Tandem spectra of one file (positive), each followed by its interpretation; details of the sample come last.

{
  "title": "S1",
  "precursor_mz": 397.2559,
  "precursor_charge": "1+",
  "peaks": [[84.0808, 16.2, "C5H10N+"], [86.0964, 5.7, "C5H12N+"], [110.0713, 50.9, "C5H8N3+"], [129.1023, 27.7, "C6H13N2O+"], [156.0769, 100.0, "C6H10N3O2+"], [231.1242, 5.7], [242.1864, 5.9, "C12H24N3O2+"], [284.1719, 6.1, "C12H22N5O3+"], [397.2561, 25.2, "C18H33N6O4+ (precursor)"]]
}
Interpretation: Tentatively CC(C)CC(NC(=O)C(N)CCCCN)C(=O)NC(Cc1cnc[nH]1)C(=O)O or a related isomer (C18H32N6O4, [M+H]+). Likely class: Polypeptides. RT = 75 s.
Chance of each structure for C18H32N6O4 [M+H]+: CC(C)CC(NC(=O)C(N)CCCCN)C(=O)NC(Cc1cnc[nH]1)C(=O)O 0.14; CCC(C)C(NC(=O)C(N)CCCCN)C(=O)NC(Cc1cnc[nH]1)C(=O)O 0.12; other 0.74

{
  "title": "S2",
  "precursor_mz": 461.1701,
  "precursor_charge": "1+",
  "peaks": [[84.0444, 44.8, "C4H6NO+"], [84.0808, 9.4, "C5H10N+"], [86.0965, 6.3, "C5H12N+"], [90.0550, 21.5, "C3H8NO2+"], [102.0550, 61.4, "C4H8NO2+"], [104.0529, 6.1, "C4H10NS+"], [122.0601, 7.8, "C7H8NO+"], [129.1024, 10.8, "C6H13N2O+"], [130.0501, 4.3, "C5H8NO3+"], [155.0817, 9.5, "C7H11N2O2+"], [167.0817, 100.0, "C8H11N2O2+"], [195.0766, 4.9, "C9H11N2O3+"], [201.0872, 97.6, "C8H13N2O4+"], [215.0851, 34.9], [219.0978, 18.5, "C8H15N2O5+"], [243.0800, 45.6], [344.1278, 9.6, "C14H22N3O5S+"], [372.1228, 28.6, "C15H22N3O6S+ loss of C3H7NO2"]]
}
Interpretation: Likely formula C18H28N4O8S ([M+H]+, ion C18H29N4O8S+). RT = 82 s.
Chance of each structure for C18H28N4O8S [M+H]+: CSCCC(NC(=O)C1CCC(=O)N1)C(=O)NC(CCC(=O)O)C(=O)NC(C)C(=O)O (in silico) 0.13; other 0.87

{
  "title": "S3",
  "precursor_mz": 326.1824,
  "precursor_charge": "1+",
  "peaks": [[86.0963, 18.0, "C5H12N+"], [95.0603, 4.1, "C5H7N2+"], [110.0712, 69.4, "C5H8N3+"], [143.1179, 16.7, "C7H15N2O+"], [156.0769, 100.0, "C6H10N3O2+"], [213.0985, 7.1, "C8H13N4O3+"], [291.1458, 5.3, "C14H19N4O3+ loss of H2O + NH3"], [326.1831, 22.5, "C14H24N5O4+ (precursor)"]]
}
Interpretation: Tentatively CCC(C)C(NC(=O)CN)C(=O)NC(Cc1cnc[nH]1)C(=O)O or a related isomer (C14H23N5O4, [M+H]+). Likely class: Polypeptides. RT = 85 s.
Chance of each structure for C14H23N5O4 [M+H]+: CCC(C)C(NC(=O)CN)C(=O)NC(Cc1cnc[nH]1)C(=O)O 0.38; CC(C)CC(NC(=O)CN)C(=O)NC(Cc1cnc[nH]1)C(=O)O 0.05; other 0.57

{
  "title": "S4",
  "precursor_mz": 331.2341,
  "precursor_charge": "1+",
  "peaks": [[84.0808, 55.6, "C5H10N+"], [86.0964, 34.8, "C5H12N+"], [129.1023, 100.0, "C6H13N2O+"], [130.0499, 6.4, "C5H8NO3+"], [130.0863, 10.5, "C6H12NO2+"], [147.0765, 9.9, "C5H11N2O3+"], [147.1129, 19.3, "C6H15N2O2+"], [157.1336, 14.9, "C8H17N2O+"], [201.1234, 5.5, "C9H17N2O3+"], [218.1500, 20.8, "C9H20N3O3+"], [242.1864, 11.9, "C12H24N3O2+ loss of C3H7NO2"], [260.1969, 5.4, "C12H26N3O3+ loss of C3H5NO"], [331.2341, 32.9, "C15H31N4O4+ (precursor)"]]
}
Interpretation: Tentatively Lys-Ala-Leu, CC(C)CC(NC(=O)C(C)NC(=O)C(N)CCCCN)C(=O)O or a related isomer (C15H30N4O4, [M+H]+). Likely class: Polypeptides. RT = 88 s.
Chance of each structure for C15H30N4O4 [M+H]+: Lys-Ala-Ile, CCC(C)C(NC(=O)C(C)NC(=O)C(N)CCCCN)C(=O)O 0.30; Lys-Ala-Leu, CC(C)CC(NC(=O)C(C)NC(=O)C(N)CCCCN)C(=O)O 0.12; Lys-Ile-Ala, CCC(C)C(NC(=O)C(N)CCCCN)C(=O)NC(C)C(=O)O 0.05; other 0.53

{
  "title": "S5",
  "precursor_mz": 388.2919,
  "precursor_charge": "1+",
  "peaks": [[84.0806, 100.0, "C5H10N+"], [86.0962, 14.2, "C5H12N+"], [101.1072, 5.6, "C5H13N2+"], [129.1020, 91.2, "C6H13N2O+"], [130.0497, 4.6, "C5H8NO3+"], [130.0860, 14.6, "C6H12NO2+"], [147.0762, 7.2, "C5H11N2O3+"], [147.1127, 22.2, "C6H15N2O2+"], [179.1176, 4.0, "C10H15N2O+"], [197.1647, 12.4, "C11H21N2O+"], [224.1755, 5.9, "C12H22N3O+"], [242.1860, 17.6, "C12H24N3O2+"], [260.1966, 23.1, "C12H26N3O3+"], [304.1653, 7.6], [370.2813, 14.6, "C18H36N5O3+ loss of H2O"], [388.2917, 86.8, "C18H38N5O4+ (precursor)"]]
}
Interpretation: Likely formula C18H37N5O4 ([M+H]+, ion C18H38N5O4+). RT = 89 s.
Chance of each structure for C18H37N5O4 [M+H]+: lysylleucyllysine, CC(C)CC(NC(=O)C(N)CCCCN)C(=O)NC(CCCCN)C(=O)O 0.13; leucyllysyllysine, CC(C)CC(N)C(=O)NC(CCCCN)C(=O)NC(CCCCN)C(=O)O 0.04; lysylisoleucyllysine, CCC(C)C(NC(=O)C(N)CCCCN)C(=O)NC(CCCCN)C(=O)O 0.04; other 0.79

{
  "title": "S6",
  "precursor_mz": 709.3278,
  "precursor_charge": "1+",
  "peaks": [[84.0810, 7.2, "C5H10N+"], [86.0966, 5.2, "C5H12N+"], [87.0554, 2.4, "C3H7N2O+"], [129.1025, 3.5, "C6H13N2O+"], [147.1134, 2.0, "C6H15N2O2+"], [157.1340, 4.8, "C8H17N2O+"], [185.1294, 2.6], [196.1085, 2.5, "C9H14N3O2+"], [208.1083, 1.6, "C10H14N3O2+"], [214.1191, 2.4], [216.1349, 5.5, "C9H18N3O3+"], [226.1189, 4.9, "C10H16N3O3+"], [235.1194, 3.7, "C11H15N4O2+"], [244.1299, 20.2], [264.0986, 2.8], [281.1251, 3.1], [299.1728, 2.8], [313.1877, 26.5], [410.2055, 4.3], [411.1649, 7.5], [427.2309, 5.0, "C16H36N4O7P+"], [568.3098, 2.3], [611.2974, 2.9], [611.3520, 36.8, "C27H47N8O8+ loss of H3PO4"], [629.3608, 2.0, "C27H49N8O9+ loss of HPO3"], [709.3287, 100.0, "C27H50N8O12P+ (precursor)"]]
}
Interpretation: Ion formula probably C27H50N8O12P+. RT = 91 s

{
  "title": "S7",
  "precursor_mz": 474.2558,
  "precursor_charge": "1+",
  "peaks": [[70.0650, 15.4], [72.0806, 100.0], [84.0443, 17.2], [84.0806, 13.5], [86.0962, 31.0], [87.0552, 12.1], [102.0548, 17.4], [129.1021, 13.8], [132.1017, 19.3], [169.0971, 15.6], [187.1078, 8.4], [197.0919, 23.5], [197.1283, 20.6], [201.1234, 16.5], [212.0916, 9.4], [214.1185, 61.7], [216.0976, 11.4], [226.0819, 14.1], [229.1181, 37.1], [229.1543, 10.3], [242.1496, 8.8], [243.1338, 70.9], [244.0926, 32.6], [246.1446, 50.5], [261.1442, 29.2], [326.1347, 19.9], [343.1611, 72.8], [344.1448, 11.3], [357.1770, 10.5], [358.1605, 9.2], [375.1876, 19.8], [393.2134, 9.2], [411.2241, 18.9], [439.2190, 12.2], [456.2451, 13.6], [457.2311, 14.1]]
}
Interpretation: Neutral losses: H2O to 456.2451, H2O + NH3 to 439.2190. Formula candidates: C20H36N5O8+ 0.85. Top candidate: [M+H]+ of C20H35N5O8. Assuming C20H36N5O8+: fragment formulas: 456.2451 C20H34N5O7+, 439.2190 C20H31N4O7+, 411.2241 C19H31N4O6+, 393.2134 C19H29N4O5+, 375.1876 C15H27N4O7+, 358.1605 C15H24N3O7+, 357.1770 C15H25N4O6+, 344.1448 C14H22N3O7+, 343.1611 C14H23N4O6+, 326.1347 C14H20N3O6+, 261.1442 C11H21N2O5+, 246.1446 C10H20N3O4+, 244.0926 C9H14N3O5+, 243.1338 C11H19N2O4+, 242.1496 C11H20N3O3+, 229.1543 C11H21N2O3+, 229.1181 C10H17N2O4+, 226.0819 C9H12N3O4+, 216.0976 C8H14N3O4+, 214.1185 C9H16N3O3+, 212.0916 C10H14NO4+, 201.1234 C9H17N2O3+, 197.1283 C10H17N2O2+, 197.0919 C9H13N2O3+, 187.1078 C8H15N2O3+, 169.0971 C8H13N2O2+, 132.1017 C6H14NO2+, 129.1021 C6H13N2O+, 102.0548 C4H8NO2+, 87.0552 C3H7N2O+, 86.0962 C5H12N+, 84.0806 C5H10N+, 84.0443 C4H6NO+, 72.0806 C4H10N+, 70.0650 C4H8N+. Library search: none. RT = 92 s

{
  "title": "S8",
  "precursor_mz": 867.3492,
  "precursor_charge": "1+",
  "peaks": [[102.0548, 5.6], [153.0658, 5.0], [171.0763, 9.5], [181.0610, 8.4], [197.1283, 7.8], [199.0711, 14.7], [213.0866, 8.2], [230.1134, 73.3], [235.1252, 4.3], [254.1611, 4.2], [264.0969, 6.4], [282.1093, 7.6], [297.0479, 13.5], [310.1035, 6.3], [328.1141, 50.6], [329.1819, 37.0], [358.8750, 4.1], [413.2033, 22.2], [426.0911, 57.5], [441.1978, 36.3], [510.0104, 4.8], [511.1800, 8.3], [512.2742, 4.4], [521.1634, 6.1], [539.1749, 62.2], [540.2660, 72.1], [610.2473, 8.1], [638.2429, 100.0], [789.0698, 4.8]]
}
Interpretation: Fragments with one fitting formula: 171.0763 C7H11N2O3+, 153.0658 C7H9N2O2+, 102.0548 C4H8NO2+. No confident formula. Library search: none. RT = 98 s

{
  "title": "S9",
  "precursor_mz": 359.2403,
  "peaks": [[70.0651, 18.6, "C4H8N+"], [86.0964, 8.5, "C5H12N+"], [95.0604, 2.5, "C5H7N2+"], [112.0870, 4.8, "C5H10N3+"], [114.0663, 4.2, "C4H8N3O+"], [115.0867, 5.6, "C5H11N2O+"], [116.0707, 4.6, "C5H10NO2+"], [158.0925, 6.2, "C6H12N3O2+"], [175.1191, 15.1, "C6H15N4O2+"], [211.1191, 14.2, "C9H15N4O2+"], [228.1458, 3.9, "C9H18N5O2+"], [229.1297, 5.8, "C9H17N4O3+"], [246.1563, 47.7, "C9H20N5O3+"], [271.1766, 6.0, "C12H23N4O3+ loss of C3H8N2O"], [324.2034, 2.7, "C15H26N5O3+ loss of H2O + NH3"], [342.2144, 2.5], [359.2406, 100.0, "C15H31N6O4+ (precursor)"]]
}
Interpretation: Tentatively alanylisoleucylarginine, CCC(C)C(NC(=O)C(C)N)C(=O)NC(CCCN=C(N)N)C(=O)O or a related isomer (C15H30N6O4, [M+H]+). RT = 104 s

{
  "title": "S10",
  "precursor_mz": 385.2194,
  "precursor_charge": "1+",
  "peaks": [[70.0651, 13.5, "C4H8N+"], [72.0808, 13.0, "C4H10N+"], [84.0444, 5.6, "C4H6NO+"], [110.0713, 0.9, "C5H8N3+"], [112.0870, 4.6, "C5H10N3+"], [113.0710, 1.1, "C5H9N2O+"], [115.0867, 3.0, "C5H11N2O+"], [116.0707, 9.0, "C5H10NO2+"], [130.0975, 1.8, "C5H12N3O+"], [133.0971, 1.0, "C5H13N2O2+"], [138.0915, 2.7, "C8H12NO+"], [155.1180, 1.2, "C8H15N2O+"], [158.0925, 19.5, "C6H12N3O2+"], [175.1191, 12.1, "C6H15N4O2+"], [183.1130, 15.3, "C9H15N2O2+"], [211.1077, 1.5, "C10H15N2O3+"], [257.1606, 1.2, "C11H21N4O3+"], [269.1251, 1.0, "C11H17N4O4+"], [297.1922, 2.2, "C14H25N4O3+ loss of C2H4N2O2"], [325.1871, 1.7, "C15H25N4O4+ loss of CH4N2O"], [343.1977, 1.3, "C15H27N4O5+ loss of CH2N2"], [368.1930, 3.5, "C16H26N5O5+ loss of NH3"], [385.2197, 100.0, "C16H29N6O5+ (precursor)"]]
}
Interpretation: Tentatively PyroGlu-Val-Arg, CC(C)C(NC(=O)C1CCC(=O)N1)C(=O)NC(CCCN=C(N)N)C(=O)O or a related isomer (C16H28N6O5, [M+H]+). Likely class: Polypeptides. RT = 106 s.
Chance of each structure: PyroGlu-Val-Arg, CC(C)C(NC(=O)C1CCC(=O)N1)C(=O)NC(CCCN=C(N)N)C(=O)O as [M+H]+ 0.68; glutamylvalylarginine, CC(C)C(NC(=O)C(N)CCC(=O)O)C(=O)NC(CCCN=C(N)N)C(=O)O as [M+H-H2O]+ 0.03; other 0.29

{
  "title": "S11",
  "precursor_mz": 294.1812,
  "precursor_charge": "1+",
  "peaks": [[84.0806, 100.0, "C5H10N+"], [101.1072, 4.5, "C5H13N2+"], [120.0806, 12.4, "C8H10N+"], [129.1021, 21.0, "C6H13N2O+"], [147.0763, 4.3, "C5H11N2O3+"], [147.1127, 7.7, "C6H15N2O2+"], [277.1545, 9.5, "C15H21N2O3+ loss of NH3"], [294.1812, 15.1, "C15H24N3O3+ (precursor)"]]
}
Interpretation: Tentatively Lysylphenylalanine, NCCCCC(N)C(=O)NC(Cc1ccccc1)C(=O)O or a related isomer (C15H23N3O3, [M+H]+). Likely class: Carboxylic acids and derivatives. RT = 111 s.
Chance of each structure for C15H23N3O3 [M+H]+: Lysylphenylalanine, NCCCCC(N)C(=O)NC(Cc1ccccc1)C(=O)O 0.59; phenylalanyllysine, NCCCCC(NC(=O)C(N)Cc1ccccc1)C(=O)O 0.06; other 0.35

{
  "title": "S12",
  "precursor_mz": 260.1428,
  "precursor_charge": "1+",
  "peaks": [[84.0442, 7.8, "C4H6NO+"], [84.0806, 23.7, "C5H10N+"], [86.0962, 30.7, "C5H12N+"], [111.0551, 6.8, "C5H7N2O+"], [112.0755, 4.4, "C6H10NO+"], [129.1021, 9.0, "C6H13N2O+"], [139.0500, 4.4, "C6H7N2O2+"], [139.0864, 30.0, "C7H11N2O+"], [143.1177, 13.3, "C7H15N2O+"], [167.1178, 12.2, "C9H15N2O+ loss of C2H7NOS"], [177.1021, 10.3, "C10H13N2O+ loss of CH9NOS"], [195.1127, 100.0, "C10H15N2O2+ loss of CH7NS"], [243.1160, 84.2, "C11H19N2O2S+ loss of NH3"], [260.1425, 53.4, "C11H22N3O2S+ (precursor)"]]
}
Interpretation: Likely formula C11H21N3O2S ([M+H]+, ion C11H22N3O2S+). RT = 120 s

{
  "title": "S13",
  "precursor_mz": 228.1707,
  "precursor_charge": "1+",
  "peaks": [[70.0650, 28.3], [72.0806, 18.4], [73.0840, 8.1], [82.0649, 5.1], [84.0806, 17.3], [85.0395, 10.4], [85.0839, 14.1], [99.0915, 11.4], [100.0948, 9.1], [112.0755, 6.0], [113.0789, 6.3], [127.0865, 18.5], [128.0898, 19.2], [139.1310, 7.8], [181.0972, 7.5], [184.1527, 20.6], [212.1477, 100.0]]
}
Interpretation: The ion is C11H22N3O2+. This scan alone may not settle the call. Some main peaks are unassigned, so the spectrum may be mixed. RT = 122 s

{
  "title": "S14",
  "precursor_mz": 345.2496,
  "peaks": [[60.0556, 12.0], [70.0650, 40.5, "C4H8N+"], [72.0807, 88.6, "C4H10N+"], [84.0807, 36.8, "C5H10N+"], [86.0963, 73.5, "C5H12N+"], [112.0869, 10.8, "C5H10N3+"], [115.0866, 11.1, "C5H11N2O+"], [116.0706, 22.6, "C5H10NO2+"], [129.1023, 23.7, "C6H13N2O+"], [130.0863, 37.4, "C6H12NO2+"], [130.0975, 9.4, "C5H12N3O+"], [143.1180, 50.0, "C7H15N2O+"], [147.1129, 77.4, "C6H15N2O2+"], [158.0925, 35.3, "C6H12N3O2+"], [171.1130, 12.1, "C8H15N2O2+"], [171.1494, 53.0, "C9H19N2O+"], [175.1191, 100.0, "C6H15N4O2+"], [199.1443, 16.7, "C10H19N2O2+"], [215.1142, 16.1, "C8H15N4O3+"], [232.1407, 5.1], [246.1818, 17.0, "C11H24N3O3+ loss of C5H9NO"], [310.1881, 15.4], [328.1988, 17.0], [345.2504, 80.4, "C16H33N4O4+ (precursor)"]]
}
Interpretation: Tentatively valylvalyllysine, CC(C)C(N)C(=O)NC(C(=O)NC(CCCCN)C(=O)O)C(C)C or a related isomer (C16H32N4O4, [M+H]+). Likely class: Polypeptides. RT = 122 s.
Chance of each structure for C16H32N4O4 [M+H]+: valylvalyllysine, CC(C)C(N)C(=O)NC(C(=O)NC(CCCCN)C(=O)O)C(C)C 0.35; other 0.65

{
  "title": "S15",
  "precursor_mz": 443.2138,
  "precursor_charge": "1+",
  "peaks": [[70.0650, 4.0, "C4H8N+"], [84.0443, 18.6, "C4H6NO+"], [86.0963, 100.0, "C5H12N+"], [102.0548, 4.6, "C4H8NO2+"], [167.0816, 4.3, "C8H11N2O2+"], [195.0763, 5.2, "C9H11N2O3+"], [203.1389, 33.9, "C9H19N2O3+"], [213.0871, 4.1, "C9H13N2O4+"], [241.0818, 11.5, "C10H13N2O5+"], [326.1707, 10.1, "C15H24N3O5+"], [354.1659, 20.2, "C16H24N3O6+ loss of C3H7NO2"]]
}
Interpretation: Ion formula probably C19H31N4O8+. RT = 125 s

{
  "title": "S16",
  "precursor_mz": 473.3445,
  "peaks": [[70.0650, 44.8, "C4H8N+"], [71.0684, 12.9], [72.0806, 8.7, "C4H10N+"], [84.0443, 3.4, "C4H6NO+"], [84.0807, 48.7, "C5H10N+"], [85.0840, 5.2], [101.1072, 5.2, "C5H13N2+"], [129.1022, 58.7, "C6H13N2O+"], [130.0499, 13.1, "C5H8NO3+"], [130.0863, 7.6, "C6H12NO2+"], [130.1056, 8.5], [131.0532, 6.7], [147.0764, 30.4, "C5H11N2O3+"], [147.1128, 14.4, "C6H15N2O2+"], [148.0798, 13.0], [149.0809, 7.7, "C6H13O4+"], [183.1494, 12.3, "C10H19N2O+"], [210.1600, 4.2, "C11H20N3O+"], [227.1028, 5.0], [228.1060, 5.2], [228.1709, 7.8, "C11H22N3O2+"], [229.1076, 3.3], [244.1294, 72.3, "C10H18N3O4+"], [245.1327, 81.5], [246.1345, 77.2, "C12H16N5O+"], [246.1815, 20.7, "C11H24N3O3+"], [327.2394, 6.0, "C16H31N4O3+"], [344.2016, 4.0], [345.2035, 6.3], [345.2503, 8.3], [455.3349, 5.9, "C22H43N6O4+ loss of H2O"], [473.3457, 100.0, "C22H45N6O5+ (precursor)"]]
}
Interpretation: Ion formula probably C22H45N6O5+. This spectrum alone may not be enough to confirm it. RT = 125 s.
Chance of each structure for C22H44N6O5 [M+H]+: CC(C)C(NC(=O)C(N)CCCCN)C(=O)NC(C(=O)NC(CCCCN)C(=O)O)C(C)C (in silico) 0.11; other 0.89

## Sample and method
Organism or sample type: Bifidobacterium longum
MS platform: Orbitrap Fusion Lumos
Preparation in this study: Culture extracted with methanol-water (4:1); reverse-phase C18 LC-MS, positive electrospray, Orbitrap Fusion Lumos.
Sample metadata: treatment: cholic acid and deoxycholic acid without GR-7; extract: methanol-water (4:1); method: C18 reverse phase, positive ESI, Orbitrap Fusion Lumos; time: 8 hours; material: culture
Project: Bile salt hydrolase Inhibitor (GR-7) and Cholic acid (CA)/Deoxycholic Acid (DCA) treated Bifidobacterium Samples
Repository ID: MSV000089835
